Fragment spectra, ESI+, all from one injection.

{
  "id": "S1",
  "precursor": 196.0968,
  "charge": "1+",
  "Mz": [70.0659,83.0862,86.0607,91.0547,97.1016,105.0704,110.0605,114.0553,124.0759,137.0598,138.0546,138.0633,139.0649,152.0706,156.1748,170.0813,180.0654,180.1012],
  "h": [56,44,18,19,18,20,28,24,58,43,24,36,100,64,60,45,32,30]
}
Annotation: Ion formula C10H14NO3+; adduct and structure open. (p = 0.90). Eluted at 7.9 min.
Peaks:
70.0659: C4H8N+
83.0862: C6H11+
86.0607: C4H8NO+
91.0547: C7H7+
97.1016: C7H13+
105.0704: C8H9+
110.0605: C6H8NO+
114.0553: C5H8NO2+
124.0759: C7H10NO+
137.0598: C8H9O2+
138.0546: C7H8NO2+
152.0706: C8H10NO2+
170.0813: C8H12NO3+
180.0654: C9H10NO3+

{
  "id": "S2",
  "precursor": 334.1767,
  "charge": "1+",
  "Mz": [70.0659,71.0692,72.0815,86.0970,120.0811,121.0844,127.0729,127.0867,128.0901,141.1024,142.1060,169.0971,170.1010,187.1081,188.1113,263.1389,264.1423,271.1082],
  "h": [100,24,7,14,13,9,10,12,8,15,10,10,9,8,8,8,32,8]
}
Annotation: Low-mass fragments fit 141.1024 C7H13N2O+, 127.0867 C6H11N2O+, 120.0811 C8H10N+, 86.0970 C5H12N+. Eluted at 7.8 min.

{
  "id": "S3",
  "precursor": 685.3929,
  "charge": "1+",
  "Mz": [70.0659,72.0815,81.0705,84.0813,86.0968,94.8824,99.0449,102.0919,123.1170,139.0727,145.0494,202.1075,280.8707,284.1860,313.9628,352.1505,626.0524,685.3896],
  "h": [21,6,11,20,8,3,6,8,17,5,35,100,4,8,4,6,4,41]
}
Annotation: Tentative composition C34H57N2O12+. (p = 0.67). Eluted at 7.8 min.
Peaks:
70.0659: C4H8N+
72.0815: C4H10N+
81.0705: C6H9+
84.0813: C5H10N+
86.0968: C5H12N+
99.0449: C5H7O2+
102.0919: C5H12NO+
123.1170: C9H15+
145.0494: C6H9O4+
202.1075: C9H16NO4+
284.1860: C15H26NO4+
685.3896: precursor
Ranked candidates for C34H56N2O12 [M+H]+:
CC1(C)CC(OC(=O)CCC(=O)OC2CC(C)(C)N(CCOC(=O)CCC(=O)O)C(C)(C)C2)CC(C)(C)N1CCOC(=O)CCC(=O)O (in silico) 19%
none of these 81%

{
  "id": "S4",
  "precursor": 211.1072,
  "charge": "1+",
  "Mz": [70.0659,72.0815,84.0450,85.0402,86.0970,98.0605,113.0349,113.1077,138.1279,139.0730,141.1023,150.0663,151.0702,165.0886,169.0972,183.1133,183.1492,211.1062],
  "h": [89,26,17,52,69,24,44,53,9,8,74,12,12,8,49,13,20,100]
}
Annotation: Losses from the precursor: CO to 183.1133, C2H2O to 169.0972. Low-mass fragments fit 169.0972 C8H13N2O2+, 141.1023 C7H13N2O+, 113.1077 C6H13N2+, 113.0349 C4H5N2O2+, 98.0605 C5H8NO+, 86.0970 C5H12N+, 85.0402 C3H5N2O+, 84.0450 C4H6NO+. Often a marker: 86.0970 (leucine or isoleucine immonium), 84.0450 (glutamate or glutamine fragment); isomers are possible. Eluted at 7.7 min.

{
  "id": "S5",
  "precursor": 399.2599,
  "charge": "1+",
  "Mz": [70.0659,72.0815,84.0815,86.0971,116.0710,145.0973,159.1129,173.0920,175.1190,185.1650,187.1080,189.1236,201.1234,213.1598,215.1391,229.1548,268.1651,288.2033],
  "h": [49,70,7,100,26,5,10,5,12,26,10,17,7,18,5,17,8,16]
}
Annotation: Tentative composition C19H35N4O5+. This scan alone may not settle the call. (p = 0.69). Eluted at 7.7 min.
Peaks:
70.0659: C4H8N+
72.0815: C4H10N+
84.0815: C5H10N+
86.0971: C5H12N+
116.0710: C5H10NO2+
145.0973: C6H13N2O2+
159.1129: C7H15N2O2+
173.0920: C7H13N2O3+
175.1190: C6H15N4O2+
185.1650: C10H21N2O+
187.1080: C8H15N2O3+
189.1236: C8H17N2O3+
201.1234: C9H17N2O3+
213.1598: C11H21N2O2+
215.1391: C10H19N2O3+
229.1548: C11H21N2O3+

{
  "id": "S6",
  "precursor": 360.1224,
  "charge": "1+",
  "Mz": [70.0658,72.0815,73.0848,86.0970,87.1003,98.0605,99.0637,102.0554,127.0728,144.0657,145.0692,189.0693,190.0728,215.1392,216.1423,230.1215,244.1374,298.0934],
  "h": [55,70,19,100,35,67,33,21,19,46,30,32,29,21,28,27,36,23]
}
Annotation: Tentatively Isopenicillin N, CC1(C)SC2C(NC(=O)CCCC(N)C(=O)O)C(=O)N2C1C(=O)O or a related isomer (C14H21N3O6S, [M+H]+). (p = 0.52). Eluted at 7.8 min.
Peaks:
70.0658: C4H8N+
72.0815: C4H10N+
86.0970: C5H12N+
98.0605: C5H8NO+
102.0554: C4H8NO2+
144.0657: C6H10NO3+
145.0692: C7H13OS+
189.0693: C7H13N2O2S+
215.1392: C10H19N2O3+
216.1423: C11H22NOS+
230.1215: C11H20NO2S+
244.1374: C12H22NO2S+
Ranked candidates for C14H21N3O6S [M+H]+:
Isopenicillin N, CC1(C)SC2C(NC(=O)CCCC(N)C(=O)O)C(=O)N2C1C(=O)O 42%
none of these 58%

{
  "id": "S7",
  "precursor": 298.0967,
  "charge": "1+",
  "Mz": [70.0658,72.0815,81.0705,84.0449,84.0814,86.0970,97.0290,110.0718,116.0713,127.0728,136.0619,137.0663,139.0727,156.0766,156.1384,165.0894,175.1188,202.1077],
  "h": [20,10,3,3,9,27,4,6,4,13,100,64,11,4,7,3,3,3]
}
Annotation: Likely 5'-methylthioadenosine, CSCC1OC(n2cnc3c(N)ncnc32)C(O)C1O (C11H15N5O3S, [M+H]+). (p = 0.84). Eluted at 7.7 min.
Peaks:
70.0658: C4H8N+
72.0815: C4H10N+
84.0814: C5H10N+
86.0970: C5H12N+
97.0290: C5H5O2+
110.0718: C5H8N3+
136.0619: C5H6N5+ protonated adenine
Ranked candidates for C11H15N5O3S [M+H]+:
5'-methylthioadenosine, CSCC1OC(n2cnc3c(N)ncnc32)C(O)C1O 84%
none of these 16%

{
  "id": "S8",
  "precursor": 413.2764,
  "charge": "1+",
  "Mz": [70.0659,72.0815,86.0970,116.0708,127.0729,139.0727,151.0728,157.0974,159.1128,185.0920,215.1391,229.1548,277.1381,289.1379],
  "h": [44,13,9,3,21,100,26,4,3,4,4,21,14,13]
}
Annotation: Low-mass fragments fit 86.0970 C5H12N+, 72.0815 C4H10N+, 70.0659 C4H8N+. Often a marker: 70.0659 (proline immonium); isomers are possible. Eluted at 7.8 min.

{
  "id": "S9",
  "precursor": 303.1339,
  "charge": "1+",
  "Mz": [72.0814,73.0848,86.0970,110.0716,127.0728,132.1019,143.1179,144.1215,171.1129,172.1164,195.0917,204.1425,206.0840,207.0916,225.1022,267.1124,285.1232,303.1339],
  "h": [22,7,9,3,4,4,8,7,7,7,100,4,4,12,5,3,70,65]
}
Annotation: [M+H]+ of C16H18N2O4; best candidate, uncertain: Aspergillspin B, OCC(O)C(O)CC(O)c1nccc2c1[nH]c1ccccc12. (p = 0.65). Eluted at 7.8 min.
Peaks:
72.0814: C4H10N+
86.0970: C5H12N+
132.1019: C6H14NO2+
171.1129: C8H15N2O2+
195.0917: C13H11N2+
207.0916: C14H11N2+
225.1022: C14H13N2O+
285.1232: C16H17N2O3+
303.1339: precursor
Ranked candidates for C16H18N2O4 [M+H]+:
Aspergillspin B, OCC(O)C(O)CC(O)c1nccc2c1[nH]c1ccccc12 65%
none of these 35%

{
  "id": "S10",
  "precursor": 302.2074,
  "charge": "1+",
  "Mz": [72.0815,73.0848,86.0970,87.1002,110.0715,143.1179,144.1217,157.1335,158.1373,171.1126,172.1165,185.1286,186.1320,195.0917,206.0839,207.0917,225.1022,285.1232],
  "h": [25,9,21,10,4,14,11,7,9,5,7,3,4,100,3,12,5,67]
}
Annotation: Ion C14H28N3O4+, likely [M+H]+ of C14H27N3O4; structure open. Much of the strong signal is not assigned to this ion. Eluted at 7.7 min.

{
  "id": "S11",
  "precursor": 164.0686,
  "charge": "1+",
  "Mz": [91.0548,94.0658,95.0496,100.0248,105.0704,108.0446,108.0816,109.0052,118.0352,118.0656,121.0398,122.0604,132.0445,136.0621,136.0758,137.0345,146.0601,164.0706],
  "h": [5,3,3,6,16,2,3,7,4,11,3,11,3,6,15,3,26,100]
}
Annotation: Ion C9H10NO2+, likely [M+H]+ of C9H9NO2; structure open. (p = 0.79). Eluted at 7.7 min.
Peaks:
91.0548: C7H7+
94.0658: C6H8N+
95.0496: C6H7O+
105.0704: C8H9+
108.0446: C6H6NO+
108.0816: C7H10N+
118.0656: C8H8N+
122.0604: C7H8NO+
132.0445: C8H6NO+
136.0758: C8H10NO+
146.0601: C9H8NO+
164.0706: precursor

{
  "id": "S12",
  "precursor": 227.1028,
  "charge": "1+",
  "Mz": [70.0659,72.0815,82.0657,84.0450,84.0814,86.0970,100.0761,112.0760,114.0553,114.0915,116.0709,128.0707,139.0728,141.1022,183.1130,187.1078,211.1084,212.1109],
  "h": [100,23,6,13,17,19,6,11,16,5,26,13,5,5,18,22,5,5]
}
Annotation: Ion C10H15N2O4+, likely [M+H]+ of C10H14N2O4; structure open. (p = 0.84). Eluted at 7.7 min.
Peaks:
70.0659: C4H8N+
72.0815: C4H10N+
82.0657: C5H8N+
84.0450: C4H6NO+
84.0814: C5H10N+
86.0970: C5H12N+
100.0761: C5H10NO+
112.0760: C6H10NO+
114.0553: C5H8NO2+
114.0915: C6H12NO+
116.0709: C5H10NO2+
128.0707: C6H10NO2+
141.1022: C7H13N2O+
183.1130: C9H15N2O2+

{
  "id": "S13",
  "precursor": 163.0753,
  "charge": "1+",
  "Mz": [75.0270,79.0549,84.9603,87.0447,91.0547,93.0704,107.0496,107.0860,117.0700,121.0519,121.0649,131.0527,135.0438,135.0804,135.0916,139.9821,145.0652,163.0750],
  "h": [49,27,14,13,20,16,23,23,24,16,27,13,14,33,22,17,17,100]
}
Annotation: Ion formula C10H11O2+; adduct and structure open. (p = 1.00). Eluted at 7.9 min.
Peaks:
79.0549: C6H7+
87.0447: C4H7O2+
91.0547: C7H7+
93.0704: C7H9+
107.0496: C7H7O+
107.0860: C8H11+
117.0700: C9H9+
121.0649: C8H9O+
135.0438: C8H7O2+
135.0804: C9H11O+
145.0652: C10H9O+
163.0750: precursor

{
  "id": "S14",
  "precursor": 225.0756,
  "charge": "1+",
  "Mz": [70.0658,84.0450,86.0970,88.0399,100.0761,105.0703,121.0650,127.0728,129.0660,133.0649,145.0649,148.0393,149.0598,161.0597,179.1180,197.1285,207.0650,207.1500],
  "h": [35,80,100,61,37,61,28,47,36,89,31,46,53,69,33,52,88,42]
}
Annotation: Losses from the precursor: H2O to 207.0650, CH2O2 + H2O to 161.0597. Low-mass fragments fit 129.0660 C5H9N2O2+, 121.0650 C8H9O+, 105.0703 C8H9+, 88.0399 C3H6NO2+, 84.0450 C4H6NO+, 70.0658 C4H8N+. Often a marker: 84.0450 (glutamate or glutamine fragment), 70.0658 (proline immonium); isomers are possible. Eluted at 7.8 min.

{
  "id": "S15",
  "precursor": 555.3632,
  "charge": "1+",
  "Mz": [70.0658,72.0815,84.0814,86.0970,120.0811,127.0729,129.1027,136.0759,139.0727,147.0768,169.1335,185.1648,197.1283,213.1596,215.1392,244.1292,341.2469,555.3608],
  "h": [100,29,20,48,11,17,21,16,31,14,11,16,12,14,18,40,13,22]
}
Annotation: Low-mass fragments fit 147.0768 C5H11N2O3+, 136.0759 C8H10NO+, 129.1027 C6H13N2O+, 120.0811 C8H10N+, 86.0970 C5H12N+, 84.0814 C5H10N+, 70.0658 C4H8N+. Often a marker: 136.0759 (tyrosine immonium), 86.0970 (leucine or isoleucine immonium), 84.0814 (lysine or pipecolate immonium); isomers are possible. Eluted at 7.8 min.

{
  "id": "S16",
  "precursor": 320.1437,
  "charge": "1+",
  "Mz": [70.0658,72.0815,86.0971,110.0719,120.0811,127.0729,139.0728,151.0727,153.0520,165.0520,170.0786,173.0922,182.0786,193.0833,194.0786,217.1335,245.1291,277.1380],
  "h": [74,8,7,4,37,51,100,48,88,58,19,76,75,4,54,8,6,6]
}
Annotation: Low-mass fragments fit 173.0922 C7H13N2O3+, 120.0811 C8H10N+, 86.0971 C5H12N+, 70.0658 C4H8N+. Often a marker: 120.0811 (phenylalanine immonium), 70.0658 (proline immonium); isomers are possible. Eluted at 7.5 min.

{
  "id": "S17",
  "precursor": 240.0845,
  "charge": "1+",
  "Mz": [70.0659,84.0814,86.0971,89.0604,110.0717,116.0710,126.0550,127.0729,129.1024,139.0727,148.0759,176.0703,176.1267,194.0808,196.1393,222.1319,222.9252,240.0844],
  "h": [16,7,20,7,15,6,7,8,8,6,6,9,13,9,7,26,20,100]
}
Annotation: Low-mass fragments fit 126.0550 C6H8NO2+, 116.0710 C5H10NO2+, 110.0717 C5H8N3+, 89.0604 C4H9O2+, 86.0971 C5H12N+, 84.0814 C5H10N+. Often a marker: 110.0717 (histidine immonium), 89.0604 (polyethylene glycol unit), 86.0971 (leucine or isoleucine immonium); isomers are possible. Eluted at 7.8 min.

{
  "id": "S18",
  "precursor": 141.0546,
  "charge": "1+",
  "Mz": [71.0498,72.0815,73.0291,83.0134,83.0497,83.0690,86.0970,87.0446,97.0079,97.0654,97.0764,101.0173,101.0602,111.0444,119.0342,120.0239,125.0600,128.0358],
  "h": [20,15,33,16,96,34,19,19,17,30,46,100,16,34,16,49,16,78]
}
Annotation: Losses from the precursor: CH2O to 111.0444, CO2 to 97.0654. Low-mass fragments fit 125.0600 C7H9O2+, 111.0444 C6H7O2+, 101.0602 C5H9O2+, 97.0654 C6H9O+, 87.0446 C4H7O2+, 83.0497 C5H7O+, 83.0134 C4H3O2+, 73.0291 C3H5O2+, 71.0498 C4H7O+. Eluted at 7.9 min.

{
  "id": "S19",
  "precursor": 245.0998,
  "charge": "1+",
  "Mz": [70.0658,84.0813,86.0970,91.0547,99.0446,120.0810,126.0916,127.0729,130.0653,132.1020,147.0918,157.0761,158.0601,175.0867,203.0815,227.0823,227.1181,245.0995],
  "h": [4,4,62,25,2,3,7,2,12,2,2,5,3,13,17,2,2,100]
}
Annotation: Low-mass fragments fit 126.0916 C7H12NO+, 91.0547 C7H7+, 86.0970 C5H12N+, 84.0813 C5H10N+, 70.0658 C4H8N+. Often a marker: 91.0547 (benzyl or tropylium), 86.0970 (leucine or isoleucine immonium); isomers are possible. Eluted at 7.9 min.

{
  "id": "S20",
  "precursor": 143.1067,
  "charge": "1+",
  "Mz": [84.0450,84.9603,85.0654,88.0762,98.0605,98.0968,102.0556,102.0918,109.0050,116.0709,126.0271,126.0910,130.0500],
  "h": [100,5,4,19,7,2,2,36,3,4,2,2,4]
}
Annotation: Tentative composition C8H15O2+. This spectrum alone may not be enough to confirm it. Much of the strong signal is not assigned to this ion. Eluted at 7.6 min.

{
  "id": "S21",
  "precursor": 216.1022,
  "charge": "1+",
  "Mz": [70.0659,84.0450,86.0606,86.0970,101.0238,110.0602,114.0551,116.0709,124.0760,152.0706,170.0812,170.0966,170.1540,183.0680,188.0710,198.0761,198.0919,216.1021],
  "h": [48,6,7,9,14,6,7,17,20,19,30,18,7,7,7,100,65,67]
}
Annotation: Ion C13H14NO2+, likely [M+H]+ of C13H13NO2; structure open. (p = 0.84). Eluted at 7.9 min.
Peaks:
70.0659: C4H8N+
84.0450: C4H6NO+
86.0606: C4H8NO+
110.0602: C6H8NO+
114.0551: C5H8NO2+
116.0709: C5H10NO2+
124.0760: C7H10NO+
152.0706: C8H10NO2+
170.0966: C12H12N+
188.0710: C11H10NO2+
198.0919: C13H12NO+
216.1021: precursor

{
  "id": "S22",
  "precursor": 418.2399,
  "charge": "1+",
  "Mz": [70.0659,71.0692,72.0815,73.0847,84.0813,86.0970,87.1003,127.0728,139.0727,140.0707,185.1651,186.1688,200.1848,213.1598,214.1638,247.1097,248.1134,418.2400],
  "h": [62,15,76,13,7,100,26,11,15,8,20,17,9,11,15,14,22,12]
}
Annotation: Low-mass fragments fit 140.0707 C7H10NO2+, 86.0970 C5H12N+, 84.0813 C5H10N+, 72.0815 C4H10N+. Often a marker: 86.0970 (leucine or isoleucine immonium); isomers are possible. Eluted at 7.6 min.

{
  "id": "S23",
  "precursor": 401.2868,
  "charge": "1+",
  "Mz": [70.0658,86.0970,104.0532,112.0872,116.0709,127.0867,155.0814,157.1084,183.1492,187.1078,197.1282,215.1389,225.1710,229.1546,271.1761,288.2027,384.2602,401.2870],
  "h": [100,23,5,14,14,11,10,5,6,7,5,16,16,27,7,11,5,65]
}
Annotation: Ion C18H37N6O4+, likely [M+H]+ of C18H36N6O4; structure open. Likely class: Polypeptides. (p = 0.93). Eluted at 7.6 min.
Peaks:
70.0658: C4H8N+
86.0970: C5H12N+
112.0872: C5H10N3+
116.0709: C5H10NO2+
127.0867: C6H11N2O+
155.0814: C7H11N2O2+
157.1084: C6H13N4O+
183.1492: C10H19N2O+
187.1078: C8H15N2O3+
197.1282: C10H17N2O2+
215.1389: C10H19N2O3+
225.1710: C11H21N4O+
229.1546: C11H21N2O3+
271.1761: C12H23N4O3+
288.2027: C12H26N5O3+
384.2602: C18H34N5O4+
401.2870: precursor
Ranked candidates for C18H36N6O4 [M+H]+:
Arg-Ile-Ile, CCC(C)C(NC(=O)C(NC(=O)C(N)CCCN=C(N)N)C(C)CC)C(=O)O 8%
Arg-Ile-Leu, CCC(C)C(NC(=O)C(N)CCCN=C(N)N)C(=O)NC(CC(C)C)C(=O)O 4%
Arg-Leu-Ile, CCC(C)C(NC(=O)C(CC(C)C)NC(=O)C(N)CCCN=C(N)N)C(=O)O 4%
none of these 84%

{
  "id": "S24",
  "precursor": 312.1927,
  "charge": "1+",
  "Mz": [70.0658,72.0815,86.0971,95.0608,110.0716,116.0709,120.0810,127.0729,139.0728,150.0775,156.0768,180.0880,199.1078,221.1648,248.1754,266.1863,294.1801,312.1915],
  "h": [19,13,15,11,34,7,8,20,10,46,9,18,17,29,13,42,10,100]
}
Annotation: Low-mass fragments fit 156.0768 C6H10N3O2+, 150.0775 C6H8N5+, 120.0810 C8H10N+, 116.0709 C5H10NO2+, 110.0716 C5H8N3+, 95.0608 C5H7N2+, 86.0971 C5H12N+, 72.0815 C4H10N+, 70.0658 C4H8N+. Often a marker: 120.0810 (phenylalanine immonium), 110.0716 (histidine immonium), 86.0971 (leucine or isoleucine immonium); isomers are possible. Eluted at 7.6 min.

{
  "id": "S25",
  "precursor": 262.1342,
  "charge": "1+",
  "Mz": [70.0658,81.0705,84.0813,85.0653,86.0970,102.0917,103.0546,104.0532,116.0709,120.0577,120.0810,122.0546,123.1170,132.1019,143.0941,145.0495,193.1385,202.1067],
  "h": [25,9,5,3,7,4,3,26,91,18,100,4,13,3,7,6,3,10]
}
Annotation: Low-mass fragments fit 123.1170 C9H15+, 120.0810 C8H10N+, 86.0970 C5H12N+, 81.0705 C6H9+, 70.0658 C4H8N+. Often a marker: 120.0810 (phenylalanine immonium), 70.0658 (proline immonium); isomers are possible. Eluted at 7.7 min.

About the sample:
Listed for the study as a whole: Fungi, Bacteria, Eukaryota
Preparation in this study: Sediment extracts analysed by UHPLC coupled to Q Exactive Orbitrap mass spectrometer.
This injection: material: ocean sediment; method: UHPLC Q Exactive Orbitrap
Dataset: Ocean Sediments
Accession: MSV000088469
